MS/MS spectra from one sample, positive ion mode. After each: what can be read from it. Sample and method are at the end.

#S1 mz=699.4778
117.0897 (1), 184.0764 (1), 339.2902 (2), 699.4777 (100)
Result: A weak lead: PC 30:4, C38H68NO8P, [M+H]+. What was isolated is the M+1 isotope of that ion. Confidence 0.50. Retention time: 8.9 min.

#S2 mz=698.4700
109.1028 (4, C8H13+), 184.0741 (5), 337.1062 (2), 339.2923 (25), 340.2906 (3), 364.2619 (3), 695.4986 (2), 696.6273 (2), 698.4695 (100, C38H69NO8P+ precursor)
Result: A weak lead: PC 30:4, C38H68NO8P, [M+H]+. This scan alone may not settle the call. Confidence 0.63. Retention time: 9.0 min.

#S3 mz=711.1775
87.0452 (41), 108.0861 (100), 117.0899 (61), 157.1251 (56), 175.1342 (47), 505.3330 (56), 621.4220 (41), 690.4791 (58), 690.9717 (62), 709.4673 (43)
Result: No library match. No formula scored well. Fragments with one fitting formula: 87.0452 C4H7O2+. Retention time: 9.2 min.

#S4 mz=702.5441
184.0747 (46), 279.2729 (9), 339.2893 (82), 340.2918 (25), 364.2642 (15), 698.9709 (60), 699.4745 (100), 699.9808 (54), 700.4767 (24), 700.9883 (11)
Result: Ion formula C39H77NO7P+; adduct and structure open. Retention time: 9.0 min.

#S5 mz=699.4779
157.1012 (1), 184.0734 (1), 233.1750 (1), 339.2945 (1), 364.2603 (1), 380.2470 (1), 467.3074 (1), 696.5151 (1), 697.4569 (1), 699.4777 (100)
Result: Best ion formula, uncertain: C38H69NO8P+. What was isolated is the M+1 isotope of that ion. Confidence 0.52. Retention time: 8.9 min.

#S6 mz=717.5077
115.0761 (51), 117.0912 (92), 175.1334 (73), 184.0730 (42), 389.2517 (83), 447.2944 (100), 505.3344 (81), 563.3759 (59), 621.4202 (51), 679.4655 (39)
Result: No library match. Ranked ion formulas (unconfirmed): C39H74O9P+ (96% of fragment height); C46H69O6+ (92% of fragment height). Retention time: 9.1 min.

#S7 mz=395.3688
95.0873 (29, C7H11+), 105.0705 (28, C8H9+), 109.1015 (30, C8H13+), 131.0856 (28, C10H11+), 133.1021 (44, C10H13+), 145.1021 (100, C11H13+), 147.1187 (55, C11H15+), 159.1178 (96, C12H15+), 173.1337 (29, C13H17+), 395.3677 (73, C29H47+ precursor)
Result: Best ion formula, uncertain: C29H47+. Likely class: Steroids and steroid derivatives. Confidence 0.88. Retention time: 9.1 min.
Candidates, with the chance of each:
Ikshusterol, CCC(CCC(C)C1CCC2C3C(O)C=C4CC(O)CCC4(C)C3CCC12C)C(C)C as [M+H-2H2O]+ (19%)
Stigmast-4-ene-3,6-diol, CCC(CCC(C)C1CCC2C3CC(O)C4=CC(O)CCC4(C)C3CCC12C)C(C)C as [M+H-2H2O]+ (4%)
CCC(CCC(C)C1CCC2C3C=CC4=CC=CCC4(C)C3CCC12C)C(C)C as [M+H]+ (4%)
not listed (73%)

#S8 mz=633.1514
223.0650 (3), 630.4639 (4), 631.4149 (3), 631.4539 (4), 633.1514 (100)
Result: Likely siloxane background ion. This scan alone may not settle the call. Confidence 0.93. Retention time: 8.9 min.

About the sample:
Source: Homo sapiens
Acquired on: maXis
Study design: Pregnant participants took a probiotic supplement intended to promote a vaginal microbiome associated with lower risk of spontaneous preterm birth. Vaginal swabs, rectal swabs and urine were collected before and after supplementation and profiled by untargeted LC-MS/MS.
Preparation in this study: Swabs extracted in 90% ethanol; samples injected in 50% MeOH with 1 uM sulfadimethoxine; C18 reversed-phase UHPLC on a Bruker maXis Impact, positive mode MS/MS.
Clinical group: pregnant
Material: rectal swab
Treatment: after probiotic supplement
Method: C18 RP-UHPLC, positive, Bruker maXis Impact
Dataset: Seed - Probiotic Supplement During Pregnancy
